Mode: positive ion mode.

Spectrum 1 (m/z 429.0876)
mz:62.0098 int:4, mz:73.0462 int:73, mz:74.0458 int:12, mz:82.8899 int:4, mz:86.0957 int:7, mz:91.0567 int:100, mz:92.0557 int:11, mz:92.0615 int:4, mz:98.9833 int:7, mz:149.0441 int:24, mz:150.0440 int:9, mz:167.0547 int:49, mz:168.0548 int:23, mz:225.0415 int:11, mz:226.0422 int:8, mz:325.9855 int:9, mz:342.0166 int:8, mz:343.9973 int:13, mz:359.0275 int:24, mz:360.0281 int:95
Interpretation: Reads as siloxane background ion. This scan alone may not settle the call. Estimated probability 0.93. RT = 461 s

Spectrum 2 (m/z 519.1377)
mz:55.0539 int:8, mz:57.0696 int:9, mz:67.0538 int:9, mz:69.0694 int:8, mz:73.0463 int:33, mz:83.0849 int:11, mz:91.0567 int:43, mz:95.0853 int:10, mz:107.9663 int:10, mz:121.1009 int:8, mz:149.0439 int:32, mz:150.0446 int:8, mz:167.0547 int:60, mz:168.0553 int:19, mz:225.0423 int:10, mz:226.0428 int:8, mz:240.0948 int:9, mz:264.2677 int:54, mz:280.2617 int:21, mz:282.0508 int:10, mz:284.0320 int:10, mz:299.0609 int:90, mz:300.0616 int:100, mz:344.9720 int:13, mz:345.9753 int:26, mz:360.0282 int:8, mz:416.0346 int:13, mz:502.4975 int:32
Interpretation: Reads as siloxane background ion. This scan alone may not settle the call. Estimated probability 0.93. RT = 461 s

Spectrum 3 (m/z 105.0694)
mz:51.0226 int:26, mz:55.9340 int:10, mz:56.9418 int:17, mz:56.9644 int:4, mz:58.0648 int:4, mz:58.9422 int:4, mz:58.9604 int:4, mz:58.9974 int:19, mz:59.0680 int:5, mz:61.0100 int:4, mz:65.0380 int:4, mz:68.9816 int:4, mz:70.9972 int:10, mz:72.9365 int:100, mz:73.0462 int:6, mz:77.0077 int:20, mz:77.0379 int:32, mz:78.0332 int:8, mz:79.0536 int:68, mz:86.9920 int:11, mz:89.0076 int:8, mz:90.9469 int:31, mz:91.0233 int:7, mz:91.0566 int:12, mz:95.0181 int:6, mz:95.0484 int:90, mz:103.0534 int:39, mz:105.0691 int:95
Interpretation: Best ion formula, uncertain: C8H9+. RT = 459 s

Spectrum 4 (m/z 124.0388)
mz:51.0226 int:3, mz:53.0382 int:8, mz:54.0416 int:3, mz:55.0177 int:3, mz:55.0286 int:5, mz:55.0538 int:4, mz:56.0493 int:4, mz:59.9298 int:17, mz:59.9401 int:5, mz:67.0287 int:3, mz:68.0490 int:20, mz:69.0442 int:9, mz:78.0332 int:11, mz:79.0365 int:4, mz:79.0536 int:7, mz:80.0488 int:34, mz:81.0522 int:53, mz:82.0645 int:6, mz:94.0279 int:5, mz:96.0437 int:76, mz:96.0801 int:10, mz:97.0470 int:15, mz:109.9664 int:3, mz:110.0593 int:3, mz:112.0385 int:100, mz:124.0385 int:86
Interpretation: C6H6NO2+; most likely C6H5NO2 as [M+H]+. No structure assigned. Estimated probability 0.80. RT = 460 s.
Peak assignments: 53.0382 C4H5+ (loss of C2HNO2) | 68.0490 C4H6N+ (loss of C2O2) | 78.0332 C5H4N+ (loss of CH2O2) | 80.0488 C5H6N+ (loss of CO2) | 94.0279 C5H4NO+ (loss of CH2O) | 96.0437 C5H6NO+ (loss of CO) | 124.0385 C6H6NO2+ (precursor)

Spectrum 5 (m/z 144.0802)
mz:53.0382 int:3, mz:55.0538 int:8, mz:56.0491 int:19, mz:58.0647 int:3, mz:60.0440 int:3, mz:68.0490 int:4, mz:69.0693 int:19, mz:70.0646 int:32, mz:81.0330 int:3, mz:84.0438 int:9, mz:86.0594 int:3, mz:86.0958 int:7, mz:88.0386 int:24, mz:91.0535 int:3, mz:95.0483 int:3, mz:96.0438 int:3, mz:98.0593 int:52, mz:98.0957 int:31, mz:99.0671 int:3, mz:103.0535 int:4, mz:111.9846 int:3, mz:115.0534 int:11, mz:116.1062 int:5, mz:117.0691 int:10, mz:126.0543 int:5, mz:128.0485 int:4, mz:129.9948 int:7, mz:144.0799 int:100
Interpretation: Best ion formula, uncertain: C10H10N+. This spectrum alone may not be enough to confirm it. RT = 459 s

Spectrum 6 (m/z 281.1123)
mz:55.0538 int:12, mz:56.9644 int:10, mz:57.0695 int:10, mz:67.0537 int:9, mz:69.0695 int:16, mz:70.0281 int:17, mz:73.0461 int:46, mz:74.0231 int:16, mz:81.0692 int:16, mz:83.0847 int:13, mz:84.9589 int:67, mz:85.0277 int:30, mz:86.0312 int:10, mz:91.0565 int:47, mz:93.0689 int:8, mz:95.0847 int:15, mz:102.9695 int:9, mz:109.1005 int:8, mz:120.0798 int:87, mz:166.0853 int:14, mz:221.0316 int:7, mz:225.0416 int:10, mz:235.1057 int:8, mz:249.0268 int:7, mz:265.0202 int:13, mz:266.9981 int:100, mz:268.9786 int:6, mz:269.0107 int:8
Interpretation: C13H17N2O5+; most likely C13H16N2O5 as [M+H]+. No structure assigned. Much of the strong signal is not assigned to this ion. RT = 459 s

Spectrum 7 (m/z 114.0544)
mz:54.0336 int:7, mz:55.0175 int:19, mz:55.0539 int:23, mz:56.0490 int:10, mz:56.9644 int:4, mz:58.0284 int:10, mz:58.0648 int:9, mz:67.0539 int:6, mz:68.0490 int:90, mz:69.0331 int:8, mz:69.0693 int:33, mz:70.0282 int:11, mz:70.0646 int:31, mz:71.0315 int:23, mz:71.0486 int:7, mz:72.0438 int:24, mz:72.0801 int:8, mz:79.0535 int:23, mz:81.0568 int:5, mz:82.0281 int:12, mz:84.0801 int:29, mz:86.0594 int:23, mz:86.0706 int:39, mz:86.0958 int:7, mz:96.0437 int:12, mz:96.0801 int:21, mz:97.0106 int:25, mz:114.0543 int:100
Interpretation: C5H8NO2+; most likely C5H7NO2 as [M+H]+. No structure assigned. Estimated probability 0.87. RT = 461 s.
Peak assignments: 54.0336 C3H4N+ (loss of C2H4O2) | 55.0175 C3H3O+ (loss of C2H5NO) | 55.0539 C4H7+ (loss of CHNO2) | 56.0490 C3H6N+ (loss of C2H2O2) | 58.0284 C2H4NO+ (loss of C3H4O) | 58.0648 C3H8N+ (loss of C2O2) | 68.0490 C4H6N+ (loss of CH2O2) | 69.0331 C4H5O+ (loss of CH3NO) | 70.0282 C3H4NO+ (loss of C2H4O) | 70.0646 C4H8N+ (loss of CO2) | 71.0486 C4H7O+ (loss of HNCO) | 72.0438 C3H6NO+ (loss of C2H2O) | 82.0281 C4H4NO+ (loss of CH4O) | 86.0594 C4H8NO+ (loss of CO) | 96.0437 C5H6NO+ (loss of H2O) | 114.0543 C5H8NO2+ (precursor)

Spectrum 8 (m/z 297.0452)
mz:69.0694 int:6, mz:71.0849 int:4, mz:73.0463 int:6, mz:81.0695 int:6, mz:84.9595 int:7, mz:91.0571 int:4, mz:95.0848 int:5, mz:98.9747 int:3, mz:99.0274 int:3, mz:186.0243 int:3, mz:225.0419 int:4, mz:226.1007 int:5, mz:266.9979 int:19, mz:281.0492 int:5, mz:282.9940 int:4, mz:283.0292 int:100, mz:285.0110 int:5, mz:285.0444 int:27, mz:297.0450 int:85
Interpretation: Ranked ion formulas (unconfirmed): C10H17O6S2+ 0.68; C13H14ClN2O2S+ 0.21. Top candidate: [M+H]+ of C10H16O6S2. If C10H17O6S2+: main product ions: 283.0292 C9H15O6S2+, 266.9979 C8H11O6S2+, 225.0419 C7H13O6S+, 95.0848 C7H11+, 91.0571 C4H11S+, 81.0695 C6H9+, 69.0694 C5H9+. RT = 462 s

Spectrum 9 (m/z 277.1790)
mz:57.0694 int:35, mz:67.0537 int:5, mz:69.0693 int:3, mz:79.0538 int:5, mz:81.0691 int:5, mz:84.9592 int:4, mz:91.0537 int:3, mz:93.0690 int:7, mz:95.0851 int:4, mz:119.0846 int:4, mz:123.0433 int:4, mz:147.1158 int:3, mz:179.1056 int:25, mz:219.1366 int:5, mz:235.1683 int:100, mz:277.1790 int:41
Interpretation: Tentatively (2,6-ditert-butyl-4-formylphenyl) acetate, CC(=O)Oc1c(C(C)(C)C)cc(C=O)cc1C(C)(C)C or a related isomer (C17H24O3, [M+H]+). Estimated probability 0.50. RT = 457 s.
Peak assignments: 57.0694 C4H9+ | 67.0537 C5H7+ | 79.0538 C6H7+ | 81.0691 C6H9+ | 93.0690 C7H9+ | 95.0851 C7H11+ | 179.1056 C11H15O2+ (loss of C6H10O) | 219.1366 C14H19O2+ (loss of C3H6O) | 235.1683 C15H23O2+ (loss of C2H2O) | 277.1790 C17H25O3+ (precursor)
Structure candidates for C17H24O3 [M+H]+, most likely first: 29% (2,6-ditert-butyl-4-formylphenyl) acetate, CC(=O)Oc1c(C(C)(C)C)cc(C=O)cc1C(C)(C)C | 5% (2,4-ditert-butyl-6-formylphenyl) acetate, CC(=O)Oc1c(C=O)cc(C(C)(C)C)cc1C(C)(C)C | 3% (3,6-ditert-butyl-2-formylphenyl) acetate, CC(=O)Oc1c(C(C)(C)C)ccc(C(C)(C)C)c1C=O | 3% CC(=O)OC=C1C=C(C(C)(C)C)C(=O)C(C(C)(C)C)=C1 | 60% none of these

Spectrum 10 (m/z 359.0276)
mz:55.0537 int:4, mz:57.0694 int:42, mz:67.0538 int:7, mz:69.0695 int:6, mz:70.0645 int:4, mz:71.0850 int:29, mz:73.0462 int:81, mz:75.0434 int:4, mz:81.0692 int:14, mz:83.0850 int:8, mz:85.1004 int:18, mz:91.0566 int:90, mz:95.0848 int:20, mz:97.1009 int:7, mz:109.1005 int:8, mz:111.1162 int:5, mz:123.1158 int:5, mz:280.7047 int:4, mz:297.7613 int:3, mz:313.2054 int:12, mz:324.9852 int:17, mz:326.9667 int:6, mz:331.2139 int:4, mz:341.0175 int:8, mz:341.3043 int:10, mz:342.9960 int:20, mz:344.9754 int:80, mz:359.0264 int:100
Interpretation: Low-mass fragments fit 123.1158 C9H15+, 111.1162 C8H15+, 109.1005 C8H13+, 97.1009 C7H13+, 95.0848 C7H11+, 85.1004 C6H13+, 83.0850 C6H11+, 81.0692 C6H9+, 71.0850 C5H11+, 69.0695 C5H9+, 67.0538 C5H7+, 57.0694 C4H9+. RT = 458 s

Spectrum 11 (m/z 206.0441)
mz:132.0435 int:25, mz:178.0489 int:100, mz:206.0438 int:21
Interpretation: [M+H]+ of C10H7NO4; probably xanthurenic acid, O=C(O)c1cc(O)c2cccc(O)c2n1 or a near isomer. Estimated probability 0.81. RT = 461 s.
Peak assignments: 132.0435 C8H6NO+ (loss of C2H2O3) | 178.0489 C9H8NO3+ (loss of CO) | 206.0438 C10H8NO4+ (precursor)
Structure candidates for C10H7NO4 [M+H]+, most likely first: 48% xanthurenic acid, O=C(O)c1cc(O)c2cccc(O)c2n1 | 6% 6-hydroxykynurenic acid, O=C(O)c1cc(=O)c2cc(O)ccc2[nH]1 | 4% 5,8-dihydroxyquinoline-3-carboxylic acid, O=C(O)c1cnc2c(O)ccc(O)c2c1 | 42% none of these

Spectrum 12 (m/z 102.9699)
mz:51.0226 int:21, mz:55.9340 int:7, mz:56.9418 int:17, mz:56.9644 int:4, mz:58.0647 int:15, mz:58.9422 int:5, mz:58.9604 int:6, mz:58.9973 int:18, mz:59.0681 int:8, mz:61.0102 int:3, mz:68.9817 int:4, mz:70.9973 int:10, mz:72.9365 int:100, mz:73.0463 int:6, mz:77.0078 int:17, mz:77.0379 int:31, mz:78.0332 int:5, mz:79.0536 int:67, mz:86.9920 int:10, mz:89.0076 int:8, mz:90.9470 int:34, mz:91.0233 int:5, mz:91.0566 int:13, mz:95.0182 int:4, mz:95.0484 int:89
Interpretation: Unassigned. RT = 457 s

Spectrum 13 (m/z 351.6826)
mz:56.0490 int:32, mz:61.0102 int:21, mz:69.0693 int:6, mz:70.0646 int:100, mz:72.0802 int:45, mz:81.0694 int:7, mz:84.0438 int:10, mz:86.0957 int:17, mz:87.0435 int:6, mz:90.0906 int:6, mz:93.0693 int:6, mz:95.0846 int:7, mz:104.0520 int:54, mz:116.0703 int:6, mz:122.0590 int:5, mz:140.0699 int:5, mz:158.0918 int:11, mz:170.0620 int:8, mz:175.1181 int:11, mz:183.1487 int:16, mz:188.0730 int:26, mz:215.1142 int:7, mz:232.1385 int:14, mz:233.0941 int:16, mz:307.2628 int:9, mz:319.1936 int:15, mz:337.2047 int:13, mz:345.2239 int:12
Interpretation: Low-mass fragments fit 140.0699 C7H10NO2+, 122.0590 C7H8NO+, 116.0703 C5H10NO2+, 95.0846 C7H11+, 93.0693 C7H9+, 90.0906 C4H12NO+, 87.0435 C4H7O2+, 86.0957 C5H12N+, 84.0438 C4H6NO+, 81.0694 C6H9+, 72.0802 C4H10N+, 70.0646 C4H8N+, 69.0693 C5H9+, 56.0490 C3H6N+. RT = 460 s

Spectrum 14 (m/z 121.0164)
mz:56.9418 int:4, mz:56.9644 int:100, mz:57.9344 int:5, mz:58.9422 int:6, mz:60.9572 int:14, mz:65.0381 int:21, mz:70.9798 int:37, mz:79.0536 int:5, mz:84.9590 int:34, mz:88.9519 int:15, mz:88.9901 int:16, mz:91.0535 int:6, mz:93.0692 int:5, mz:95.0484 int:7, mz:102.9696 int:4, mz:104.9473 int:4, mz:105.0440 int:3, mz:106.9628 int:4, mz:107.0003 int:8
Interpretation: Likely calcium adduct ion: CaC2H9O3+. Estimated probability 0.84. RT = 462 s

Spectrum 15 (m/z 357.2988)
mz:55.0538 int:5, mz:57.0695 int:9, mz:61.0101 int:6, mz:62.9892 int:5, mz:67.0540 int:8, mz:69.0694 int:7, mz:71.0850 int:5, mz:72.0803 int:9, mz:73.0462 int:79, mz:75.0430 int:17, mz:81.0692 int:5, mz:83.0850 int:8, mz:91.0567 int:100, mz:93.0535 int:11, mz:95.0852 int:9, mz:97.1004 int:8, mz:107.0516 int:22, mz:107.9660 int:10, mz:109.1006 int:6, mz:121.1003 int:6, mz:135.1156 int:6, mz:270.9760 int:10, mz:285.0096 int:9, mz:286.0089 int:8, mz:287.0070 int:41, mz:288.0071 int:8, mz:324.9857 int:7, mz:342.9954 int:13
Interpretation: Best ion formula, uncertain: C21H41O4+. Much of the strong signal is not assigned to this ion. RT = 460 s

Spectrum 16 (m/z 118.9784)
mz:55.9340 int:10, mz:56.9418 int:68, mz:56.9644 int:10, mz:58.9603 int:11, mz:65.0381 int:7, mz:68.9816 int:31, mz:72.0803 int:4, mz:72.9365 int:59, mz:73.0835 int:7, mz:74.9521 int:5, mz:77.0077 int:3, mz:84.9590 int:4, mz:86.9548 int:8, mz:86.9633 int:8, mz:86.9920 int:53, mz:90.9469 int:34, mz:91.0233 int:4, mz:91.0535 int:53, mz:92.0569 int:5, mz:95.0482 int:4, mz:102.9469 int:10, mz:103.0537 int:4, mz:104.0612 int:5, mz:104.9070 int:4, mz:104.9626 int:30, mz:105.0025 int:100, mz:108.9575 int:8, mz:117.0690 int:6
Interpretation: Likely iron adduct ion: FeC2H7O2+. Estimated probability 0.97. RT = 460 s

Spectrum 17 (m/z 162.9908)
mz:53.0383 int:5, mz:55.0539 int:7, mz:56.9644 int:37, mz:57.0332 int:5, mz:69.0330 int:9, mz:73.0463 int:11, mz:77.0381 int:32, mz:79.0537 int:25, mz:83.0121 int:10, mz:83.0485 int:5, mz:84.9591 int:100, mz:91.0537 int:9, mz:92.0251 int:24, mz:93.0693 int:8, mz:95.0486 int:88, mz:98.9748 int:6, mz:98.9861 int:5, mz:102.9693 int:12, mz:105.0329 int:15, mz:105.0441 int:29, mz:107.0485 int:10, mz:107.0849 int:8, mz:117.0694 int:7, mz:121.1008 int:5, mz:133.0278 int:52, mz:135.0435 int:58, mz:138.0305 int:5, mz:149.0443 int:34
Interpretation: Likely calcium adduct ion: CaC3H7O5+. Estimated probability 0.51. RT = 457 s

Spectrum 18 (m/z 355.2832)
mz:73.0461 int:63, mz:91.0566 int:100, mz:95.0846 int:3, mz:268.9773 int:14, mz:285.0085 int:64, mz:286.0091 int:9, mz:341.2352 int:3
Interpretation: Reads as siloxane background ion. Estimated probability 0.95. RT = 461 s

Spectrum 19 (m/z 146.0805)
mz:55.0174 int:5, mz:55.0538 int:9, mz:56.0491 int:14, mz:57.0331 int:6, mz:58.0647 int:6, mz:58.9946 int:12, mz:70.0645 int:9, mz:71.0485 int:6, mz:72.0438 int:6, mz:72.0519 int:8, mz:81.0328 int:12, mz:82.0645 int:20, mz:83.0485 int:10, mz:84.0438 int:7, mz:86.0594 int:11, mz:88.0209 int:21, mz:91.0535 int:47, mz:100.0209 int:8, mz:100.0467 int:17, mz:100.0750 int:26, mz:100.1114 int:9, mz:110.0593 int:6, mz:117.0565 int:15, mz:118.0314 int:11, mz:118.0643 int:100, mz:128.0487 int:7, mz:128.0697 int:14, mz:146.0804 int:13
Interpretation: Best ion formula, uncertain: C6H12NO3+. Much of the strong signal is not assigned to this ion. RT = 464 s

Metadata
Organism or sample type: Homo sapiens
Acquired on: Orbitrap Fusion Lumos
Study design: Reference plasma materials (RM 8231 Frozen Human Plasma Suite and SRM 1950) were analysed by LC-MS metabolomics for quality assurance. The suite has several plasma materials measured in replicate, with experimental blanks.
Method: C18 HSS T3, positive mode
Extract: cold ethanol protein precipitation
Group: suite 3 material C
Material: plasma (NIST RM 8231 suite)
Title: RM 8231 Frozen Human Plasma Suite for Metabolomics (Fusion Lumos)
